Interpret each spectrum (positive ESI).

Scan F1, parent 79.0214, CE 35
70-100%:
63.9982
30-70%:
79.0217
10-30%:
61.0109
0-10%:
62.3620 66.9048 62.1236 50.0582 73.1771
[M+H]+ of C2H6OS: Dimethyl sulfoxide, C[S+](C)[O-], or an isomer much like it. Confidence 0.92. Observed at 5.8 min.
Candidates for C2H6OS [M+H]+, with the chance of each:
  Dimethyl sulfoxide, C[S+](C)[O-] (48%)
  2-Mercaptoethanol, OCCS (13%)
  something else (39%)
Assigned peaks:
  61.0109 C2H5S+ (loss of H2O)
  79.0217 C2H7OS+ (precursor)

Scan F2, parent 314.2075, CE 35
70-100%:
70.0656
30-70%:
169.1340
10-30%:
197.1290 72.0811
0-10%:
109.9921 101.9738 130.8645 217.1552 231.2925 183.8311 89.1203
Likely Pro-Val-Val, CC(C)C(NC(=O)C(NC(=O)C1CCCN1)C(C)C)C(=O)O or a close isomer (C15H27N3O4, [M+H]+). Confidence 0.73. Observed at 5.9 min.
Candidates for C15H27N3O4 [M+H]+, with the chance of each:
  Pro-Val-Val, CC(C)C(NC(=O)C(NC(=O)C1CCCN1)C(C)C)C(=O)O (73%)
  something else (27%)
Assigned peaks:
  70.0656 C4H8N+
  72.0811 C4H10N+
  169.1340 C9H17N2O+
  197.1290 C10H17N2O2+
  217.1552 C10H21N2O3+ (loss of C5H7NO)

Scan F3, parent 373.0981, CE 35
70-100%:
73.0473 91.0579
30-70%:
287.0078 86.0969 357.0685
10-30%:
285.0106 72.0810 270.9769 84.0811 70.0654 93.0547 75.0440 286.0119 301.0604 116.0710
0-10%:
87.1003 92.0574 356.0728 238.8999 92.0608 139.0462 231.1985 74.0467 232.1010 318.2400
Likely siloxane background ion. A better scan would help confirm this. Confidence 0.93. Observed at 5.9 min.

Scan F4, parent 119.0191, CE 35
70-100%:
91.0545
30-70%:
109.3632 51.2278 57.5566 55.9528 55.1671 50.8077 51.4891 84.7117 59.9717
Probably not a sample metabolite as such: magnesium adduct ion, MgC2H7O4+. A better scan would help confirm this. Confidence 0.73. Observed at 5.8 min.

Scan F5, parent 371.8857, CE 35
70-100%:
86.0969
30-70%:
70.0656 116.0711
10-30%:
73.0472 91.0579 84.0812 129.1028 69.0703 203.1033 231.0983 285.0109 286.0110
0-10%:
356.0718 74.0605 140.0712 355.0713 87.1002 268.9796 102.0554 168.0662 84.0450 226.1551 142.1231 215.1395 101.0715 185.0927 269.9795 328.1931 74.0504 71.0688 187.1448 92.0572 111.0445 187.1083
Low-mass fragments fit 140.0712 C7H10NO2+, 129.1028 C6H13N2O+, 116.0711 C5H10NO2+, 86.0969 C5H12N+, 84.0812 C5H10N+, 74.0605 C3H8NO+, 70.0656 C4H8N+, 69.0703 C5H9+. The spectrum may be mixed. Observed at 5.9 min.

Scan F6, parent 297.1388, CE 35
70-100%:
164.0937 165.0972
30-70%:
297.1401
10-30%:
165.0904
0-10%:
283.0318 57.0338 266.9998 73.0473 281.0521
Likely formula C12H17N5O4 ([M+H]+, ion C12H18N5O4+). The selected precursor is its M+1 isotope peak. Confidence 0.71. Observed at 5.8 min.

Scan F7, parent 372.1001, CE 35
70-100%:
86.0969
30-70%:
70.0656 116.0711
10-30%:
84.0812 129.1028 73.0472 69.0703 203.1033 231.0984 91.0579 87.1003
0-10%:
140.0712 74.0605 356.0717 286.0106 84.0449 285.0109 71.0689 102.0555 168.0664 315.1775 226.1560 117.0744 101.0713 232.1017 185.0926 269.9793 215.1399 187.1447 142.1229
Low-mass fragments fit 140.0712 C7H10NO2+, 129.1028 C6H13N2O+, 116.0711 C5H10NO2+, 86.0969 C5H12N+, 84.0812 C5H10N+, 84.0449 C4H6NO+, 74.0605 C3H8NO+, 70.0656 C4H8N+, 69.0703 C5H9+. The spectrum may be mixed. Observed at 5.9 min.

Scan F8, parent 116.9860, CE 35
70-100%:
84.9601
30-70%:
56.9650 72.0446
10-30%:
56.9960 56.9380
Likely inorganic or metal-containing ion. Confidence 0.65. Observed at 5.8 min.

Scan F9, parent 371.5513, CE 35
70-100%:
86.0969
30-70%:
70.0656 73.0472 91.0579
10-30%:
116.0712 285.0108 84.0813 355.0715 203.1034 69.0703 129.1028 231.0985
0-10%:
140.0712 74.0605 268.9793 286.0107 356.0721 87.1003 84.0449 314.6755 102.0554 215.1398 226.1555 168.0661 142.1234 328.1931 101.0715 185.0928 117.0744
Likely siloxane background ion. Confidence 0.95. The spectrum may be mixed. Observed at 5.9 min.

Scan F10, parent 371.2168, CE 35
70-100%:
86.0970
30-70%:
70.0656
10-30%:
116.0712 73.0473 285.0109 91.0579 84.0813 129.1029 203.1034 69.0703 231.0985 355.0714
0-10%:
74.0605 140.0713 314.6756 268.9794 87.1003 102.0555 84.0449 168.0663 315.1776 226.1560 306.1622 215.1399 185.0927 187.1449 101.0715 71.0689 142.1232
Likely multiply charged ion. This ion alone may not settle the call. Confidence 0.90. The spectrum may be mixed. Observed at 5.8 min.

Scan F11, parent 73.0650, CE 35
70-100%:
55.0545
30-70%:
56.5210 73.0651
The ion is C4H9O+. A better scan would help confirm this. Confidence 0.98. Observed at 5.8 min.
Candidates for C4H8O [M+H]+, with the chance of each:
  2-methylpropanal, CC(C)C=O (13%)
  Butanone, CCC(C)=O (7%)
  Butanal, CCCC=O (3%)
  something else (77%)
Assigned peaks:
  55.0545 C4H7+ (loss of H2O)
  73.0651 C4H9O+ (precursor)

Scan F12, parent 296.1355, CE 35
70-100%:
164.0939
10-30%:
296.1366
Best ion formula, uncertain: C12H18N5O4+. A better scan would help confirm this. Confidence 0.90. Observed at 5.8 min.
Candidates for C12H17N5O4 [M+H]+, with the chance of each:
  N6,N6-Dimethyladenosine, CN(C)c1ncnc2c1ncn2C1OC(CO)C(O)C1O (33%)
  n6-ethyladenosine, CCNc1ncnc2c1ncn2C1OC(CO)C(O)C1O (5%)
  CNc1nc(C)nc2c1ncn2C1OC(CO)C(O)C1O (3%)
  something else (59%)
Assigned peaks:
  164.0939 C7H10N5+
  296.1366 C12H18N5O4+ (precursor)

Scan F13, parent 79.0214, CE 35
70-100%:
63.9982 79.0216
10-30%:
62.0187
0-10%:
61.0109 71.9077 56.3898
Best structure, with high confidence: Dimethyl sulfoxide, C[S+](C)[O-] (C2H6OS, [M+H]+). Confidence 0.90. Observed at 5.9 min.
Candidates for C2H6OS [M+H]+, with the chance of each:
  Dimethyl sulfoxide, C[S+](C)[O-] (90%)
  something else (10%)
Assigned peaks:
  61.0109 C2H5S+ (loss of H2O)
  79.0216 C2H7OS+ (precursor)

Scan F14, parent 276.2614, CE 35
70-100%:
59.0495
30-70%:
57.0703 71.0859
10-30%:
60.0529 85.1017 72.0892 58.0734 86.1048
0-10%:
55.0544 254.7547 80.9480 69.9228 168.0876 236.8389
Likely formula C16H34O3 ([M+H]+, ion C16H35O3+). The selected precursor is its M+1 isotope peak. Confidence 0.92. Observed at 5.8 min.

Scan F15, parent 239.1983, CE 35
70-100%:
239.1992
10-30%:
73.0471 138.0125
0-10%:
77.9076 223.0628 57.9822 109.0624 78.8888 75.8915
Likely siloxane background ion. A better scan would help confirm this. Confidence 0.93. Observed at 5.9 min.

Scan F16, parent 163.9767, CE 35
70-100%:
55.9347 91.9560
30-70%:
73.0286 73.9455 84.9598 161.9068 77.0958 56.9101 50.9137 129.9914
Likely inorganic or metal-containing ion. Confidence 0.65. Observed at 5.9 min.

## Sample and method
Source: Vibrio cholerae
MS platform: Thermo Fusion Orbitrap
Sample: material: bacterial cells; strain: N16961 background; method: rp pos; factor: mutanat; sample source: Bacterial origin
Study: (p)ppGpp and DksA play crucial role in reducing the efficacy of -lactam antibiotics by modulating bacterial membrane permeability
